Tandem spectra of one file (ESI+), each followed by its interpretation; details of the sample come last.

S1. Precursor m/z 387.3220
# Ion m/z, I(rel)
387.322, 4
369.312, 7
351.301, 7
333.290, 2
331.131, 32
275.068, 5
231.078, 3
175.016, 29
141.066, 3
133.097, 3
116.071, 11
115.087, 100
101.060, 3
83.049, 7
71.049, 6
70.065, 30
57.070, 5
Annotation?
[M+H]+ of C21H42N2O4; a weak lead is 3-hydroxyhexadecanoyl ornithine, CCCCCCCCCCCCCC(O)CC(=O)NC(CCCN)C(=O)O or something close to it. Class: Carboxylic acids and derivatives. (p = 0.54). It comes off at 5.5 min.
Structure candidates for C21H42N2O4 [M+H]+, most likely first: 3-hydroxyhexadecanoyl ornithine, CCCCCCCCCCCCCC(O)CC(=O)NC(CCCN)C(=O)O: 0.54 | something else: 0.46

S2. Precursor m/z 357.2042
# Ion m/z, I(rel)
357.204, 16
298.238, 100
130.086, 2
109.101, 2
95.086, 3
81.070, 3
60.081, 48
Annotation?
Tentative composition C20H30NaO4+. This scan alone may not settle the call. Much of the strong signal is not assigned to this ion. It comes off at 5.5 min.

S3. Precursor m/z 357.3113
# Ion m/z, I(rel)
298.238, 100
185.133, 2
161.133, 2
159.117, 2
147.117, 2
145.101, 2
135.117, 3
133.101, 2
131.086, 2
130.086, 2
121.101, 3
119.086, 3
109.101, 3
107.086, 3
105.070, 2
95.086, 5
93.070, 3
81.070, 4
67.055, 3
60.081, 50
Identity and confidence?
Precursor loses C3H9N to 298.238. Fragments: 298.238 C17H32NO3+, 95.086 C7H11+, 60.081 C3H10N+. Tentative composition C20H41N2O3+. (p = 0.84). It comes off at 5.6 min.

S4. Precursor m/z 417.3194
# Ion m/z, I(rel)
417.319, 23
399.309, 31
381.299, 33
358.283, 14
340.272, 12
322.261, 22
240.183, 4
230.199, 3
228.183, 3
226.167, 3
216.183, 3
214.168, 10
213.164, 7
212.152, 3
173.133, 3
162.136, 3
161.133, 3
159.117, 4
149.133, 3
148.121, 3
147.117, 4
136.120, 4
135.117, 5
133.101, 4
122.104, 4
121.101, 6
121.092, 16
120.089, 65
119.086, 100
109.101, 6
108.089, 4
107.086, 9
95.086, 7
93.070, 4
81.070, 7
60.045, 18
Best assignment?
Precursor loses H2O to 399.309, 2 H2O to 381.299. Fragments with one fitting formula: 119.086 C9H11+, 107.086 C8H11+, 60.045 C2H6NO+. It comes off at 5.6 min.

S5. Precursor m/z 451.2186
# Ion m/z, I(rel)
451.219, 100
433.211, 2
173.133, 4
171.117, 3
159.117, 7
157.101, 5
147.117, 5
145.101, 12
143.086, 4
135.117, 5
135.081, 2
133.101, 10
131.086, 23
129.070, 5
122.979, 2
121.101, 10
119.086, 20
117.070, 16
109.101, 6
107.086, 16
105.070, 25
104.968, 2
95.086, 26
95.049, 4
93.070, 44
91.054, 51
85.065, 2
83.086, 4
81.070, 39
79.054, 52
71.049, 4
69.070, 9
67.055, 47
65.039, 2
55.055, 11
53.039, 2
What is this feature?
Fragments with one fitting formula: 91.054 C7H7+, 79.054 C6H7+, 67.055 C5H7+. Tentative formulas, best first: C20H35O11+ 0.60; C21H31N4O7+ 0.36. The first would be C20H34O11 as [M+H]+. It comes off at 5.5 min.

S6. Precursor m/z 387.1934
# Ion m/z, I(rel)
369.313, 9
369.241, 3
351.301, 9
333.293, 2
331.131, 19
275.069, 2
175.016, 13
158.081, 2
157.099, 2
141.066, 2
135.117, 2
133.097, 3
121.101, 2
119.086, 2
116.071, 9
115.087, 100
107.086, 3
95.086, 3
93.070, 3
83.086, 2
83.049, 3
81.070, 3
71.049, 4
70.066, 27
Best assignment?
Precursor loses C4H8 to 331.131. Fragments with one fitting formula: 116.071 C5H10NO2+, 115.087 C5H11N2O+, 70.066 C4H8N+. It comes off at 5.5 min.

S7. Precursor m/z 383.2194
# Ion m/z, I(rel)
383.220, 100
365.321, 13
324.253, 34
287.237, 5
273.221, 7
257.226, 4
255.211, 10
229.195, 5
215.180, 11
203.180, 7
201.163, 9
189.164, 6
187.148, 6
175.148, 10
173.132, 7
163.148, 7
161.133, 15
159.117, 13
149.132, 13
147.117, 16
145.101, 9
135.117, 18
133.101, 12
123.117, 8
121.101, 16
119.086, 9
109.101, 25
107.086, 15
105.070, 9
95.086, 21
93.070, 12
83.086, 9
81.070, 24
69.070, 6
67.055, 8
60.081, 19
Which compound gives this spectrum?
C22H32NaO4+; most likely C22H32O4 as [M+Na]+. No structure assigned. This scan alone may not settle the call. (p = 0.75). It comes off at 5.9 min.
Structure candidates for C22H32O4 [M+Na]+, most likely first: 11,17-dihydroxy-6-methylpregn-4-ene-3,20-dione, CC(=O)C1(O)CCC2C3CC(C)C4=CC(=O)CCC4(C)C3C(O)CC21C: 0.15 | 6-beta-hydroxymedroxyprogesterone, CC(=O)C1(O)CCC2C3CC(C)(O)C4=CC(=O)CCC4(C)C3CCC21C: 0.04 | Resocortol, CCC(=O)C1(O)CCC2C3CCC4=CC(=O)CCC4(C)C3C(O)CC21C: 0.03 | CC12CC(=O)C3C(CCC4CC(O)CCC43C)C1CCC2C(=O)CC=O: 0.03 | something else: 0.75

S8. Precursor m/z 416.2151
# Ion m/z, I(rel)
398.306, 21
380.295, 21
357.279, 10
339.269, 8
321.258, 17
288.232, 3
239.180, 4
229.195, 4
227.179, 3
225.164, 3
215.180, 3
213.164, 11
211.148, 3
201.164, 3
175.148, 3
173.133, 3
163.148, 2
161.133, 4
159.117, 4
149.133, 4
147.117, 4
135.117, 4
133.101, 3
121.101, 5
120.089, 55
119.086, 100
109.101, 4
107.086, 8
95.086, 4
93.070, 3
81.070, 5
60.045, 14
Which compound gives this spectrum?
Tentative composition C24H31O6+. The selected precursor is its M+1 isotope peak. It comes off at 5.6 min.

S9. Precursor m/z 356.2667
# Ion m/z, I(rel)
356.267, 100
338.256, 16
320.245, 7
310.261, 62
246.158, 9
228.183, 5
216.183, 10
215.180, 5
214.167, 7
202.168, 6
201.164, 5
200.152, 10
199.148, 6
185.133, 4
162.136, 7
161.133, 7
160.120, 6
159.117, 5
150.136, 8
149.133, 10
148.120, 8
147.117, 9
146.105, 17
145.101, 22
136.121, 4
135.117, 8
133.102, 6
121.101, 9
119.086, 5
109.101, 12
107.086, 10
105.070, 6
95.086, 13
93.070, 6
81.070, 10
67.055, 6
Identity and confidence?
Precursor loses H2O to 338.256, 2 H2O to 320.245, CH2O2 to 310.261. Ion formula C24H35O2+; adduct and structure open. The selected precursor is its M+1 isotope peak. It comes off at 5.5 min.

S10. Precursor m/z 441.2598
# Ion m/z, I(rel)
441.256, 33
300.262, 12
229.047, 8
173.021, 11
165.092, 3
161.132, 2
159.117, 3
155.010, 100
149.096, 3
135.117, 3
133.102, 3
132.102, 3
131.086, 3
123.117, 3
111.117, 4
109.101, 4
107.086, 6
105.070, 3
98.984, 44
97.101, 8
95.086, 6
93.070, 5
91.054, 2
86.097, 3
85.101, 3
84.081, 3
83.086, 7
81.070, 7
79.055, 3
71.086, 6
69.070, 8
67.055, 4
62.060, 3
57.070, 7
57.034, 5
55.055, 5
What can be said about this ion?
Tentatively the lipid LPG O-14:1 (C20H41O8P, [M+H]+). (p = 0.62). It comes off at 5.9 min.

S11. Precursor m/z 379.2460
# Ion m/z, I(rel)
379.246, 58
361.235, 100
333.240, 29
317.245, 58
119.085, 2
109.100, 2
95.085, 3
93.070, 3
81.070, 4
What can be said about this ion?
Precursor loses H2O to 361.235, CH2O2 to 333.240. C20H36NaO5+; most likely C20H36O5 as [M+Na]+. No structure assigned. (p = 0.84). It comes off at 5.7 min.

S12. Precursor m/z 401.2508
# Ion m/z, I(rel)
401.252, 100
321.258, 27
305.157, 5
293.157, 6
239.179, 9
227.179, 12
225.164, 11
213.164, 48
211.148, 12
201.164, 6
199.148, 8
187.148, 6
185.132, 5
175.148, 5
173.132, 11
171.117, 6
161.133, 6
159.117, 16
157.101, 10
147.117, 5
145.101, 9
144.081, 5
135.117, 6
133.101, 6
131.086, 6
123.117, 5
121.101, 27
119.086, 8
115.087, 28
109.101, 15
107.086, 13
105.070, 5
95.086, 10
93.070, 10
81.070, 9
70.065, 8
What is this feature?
Fragments with one fitting formula: 159.117 C12H15+, 115.087 C5H11N2O+, 109.101 C8H13+. It comes off at 5.8 min.

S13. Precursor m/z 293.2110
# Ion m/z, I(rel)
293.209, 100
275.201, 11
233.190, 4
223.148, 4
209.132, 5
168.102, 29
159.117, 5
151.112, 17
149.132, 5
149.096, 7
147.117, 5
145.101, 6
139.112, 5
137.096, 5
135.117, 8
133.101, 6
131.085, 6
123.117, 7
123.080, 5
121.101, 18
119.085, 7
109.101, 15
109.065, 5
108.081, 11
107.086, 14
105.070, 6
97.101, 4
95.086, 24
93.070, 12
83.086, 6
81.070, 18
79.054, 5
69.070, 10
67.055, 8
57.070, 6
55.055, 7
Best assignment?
Precursor loses H2O to 275.201, C2H4O2 to 233.190. Fragments with one fitting formula: 151.112 C10H15O+, 95.086 C7H11+, 81.070 C6H9+. It comes off at 5.8 min.

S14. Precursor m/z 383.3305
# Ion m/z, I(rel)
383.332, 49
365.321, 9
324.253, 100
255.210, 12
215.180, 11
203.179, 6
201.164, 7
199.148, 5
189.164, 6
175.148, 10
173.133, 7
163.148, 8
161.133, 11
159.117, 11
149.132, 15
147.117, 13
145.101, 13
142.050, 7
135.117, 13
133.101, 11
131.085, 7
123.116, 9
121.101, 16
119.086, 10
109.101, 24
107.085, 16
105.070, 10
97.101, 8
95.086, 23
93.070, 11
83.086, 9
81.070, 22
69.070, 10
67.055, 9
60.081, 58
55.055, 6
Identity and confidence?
Peaks explained: 109.101 C8H13+, 107.085 C8H11+, 95.086 C7H11+, 81.070 C6H9+. Tentative composition C27H43O+. (p = 0.60). It comes off at 5.9 min.

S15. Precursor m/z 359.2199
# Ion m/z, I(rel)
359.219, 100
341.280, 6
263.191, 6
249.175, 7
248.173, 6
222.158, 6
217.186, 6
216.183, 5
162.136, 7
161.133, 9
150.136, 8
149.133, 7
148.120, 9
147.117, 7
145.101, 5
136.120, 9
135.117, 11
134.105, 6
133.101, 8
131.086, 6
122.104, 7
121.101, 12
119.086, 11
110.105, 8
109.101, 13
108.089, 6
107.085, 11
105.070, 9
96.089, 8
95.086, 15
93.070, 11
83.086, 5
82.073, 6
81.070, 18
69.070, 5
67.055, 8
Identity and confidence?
Tentative composition C20H32NaO4+. This scan alone may not settle the call. (p = 0.83). It comes off at 5.8 min.
Structure candidates for C20H32O4 [M+Na]+, most likely first: Prostaglandin A1, CCCCCC(O)C=CC1C=CC(=O)C1CCCCCCC(=O)O: 0.20 | something else: 0.80

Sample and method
Source given for the study: environmental samples
MS platform: Q Exactive
Method: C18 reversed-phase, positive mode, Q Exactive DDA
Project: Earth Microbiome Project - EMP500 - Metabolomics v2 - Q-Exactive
